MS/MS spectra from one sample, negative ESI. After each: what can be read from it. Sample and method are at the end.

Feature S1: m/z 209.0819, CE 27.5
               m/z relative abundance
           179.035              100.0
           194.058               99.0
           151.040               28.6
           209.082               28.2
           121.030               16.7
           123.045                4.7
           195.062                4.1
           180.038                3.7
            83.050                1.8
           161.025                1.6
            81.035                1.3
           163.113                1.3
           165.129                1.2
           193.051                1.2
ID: Tentatively Sinapyl alcohol, COc1cc(C=CCO)cc(OC)c1O (C11H14O4, [M-H]-). (p = 0.60).
Peak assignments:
- 121.030 C7H5O2- (C4H8O2 lost)
- 123.045 C7H7O2- (C4H6O2 lost)
- 151.040 C8H7O3- (C3H6O lost)
- 179.035 C9H7O4- (C2H6 lost)
- 194.058 C10H10O4-•
- 209.082 C11H13O4- precursor
Possible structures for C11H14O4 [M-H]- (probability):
- Sinapyl alcohol, COc1cc(C=CCO)cc(OC)c1O (0.60)
- Propiosyringone, CCC(=O)c1cc(OC)c(O)c(OC)c1 (0.04)
- none of these (0.36)

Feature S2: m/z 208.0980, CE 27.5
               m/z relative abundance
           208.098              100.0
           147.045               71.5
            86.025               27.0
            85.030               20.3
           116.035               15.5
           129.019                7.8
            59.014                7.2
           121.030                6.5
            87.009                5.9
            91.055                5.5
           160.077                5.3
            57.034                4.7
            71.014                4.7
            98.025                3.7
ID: Tentatively 2-(2-hydroxyethylamino)-3-phenylpropanoic acid, O=C(O)C(Cc1ccccc1)NCCO (C11H15NO3, [M-H]-). Likely class: Carboxylic acids and derivatives. (p = 0.58).
Peak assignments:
- 57.034 C3H5O-
- 59.014 C2H3O2-
- 71.014 C3H3O2-
- 85.030 C4H5O2-
- 86.025 C3H4NO2-
- 87.009 C3H3O3-
- 91.055 C7H7-
- 98.025 C4H4NO2-
- 116.035 C4H6NO3- (C7H8 lost)
- 121.030 C7H5O2- (C4H9NO lost)
- 147.045 C9H7O2- (C2H7NO lost)
- 160.077 C10H10NO- (CH4O2 lost)
- 208.098 C11H14NO3- precursor
Possible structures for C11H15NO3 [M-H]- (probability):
- 2-(2-hydroxyethylamino)-3-phenylpropanoic acid, O=C(O)C(Cc1ccccc1)NCCO (0.58)
- none of these (0.42)

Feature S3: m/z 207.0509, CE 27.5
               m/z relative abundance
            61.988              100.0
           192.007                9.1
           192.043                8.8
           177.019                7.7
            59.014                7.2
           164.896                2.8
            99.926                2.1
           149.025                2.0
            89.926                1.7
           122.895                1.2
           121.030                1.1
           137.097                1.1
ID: Tentative composition C7H11O7-. The call may need more than this one scan. Much of the strong signal is not assigned to this ion.

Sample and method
Source given for the study: Pterocarpus macrocarpus
Mass spectrometer: Q Exactive
Dataset: Reference metabolome of Pterocarpus macrocarpus, several tissues, redundant spectra removed
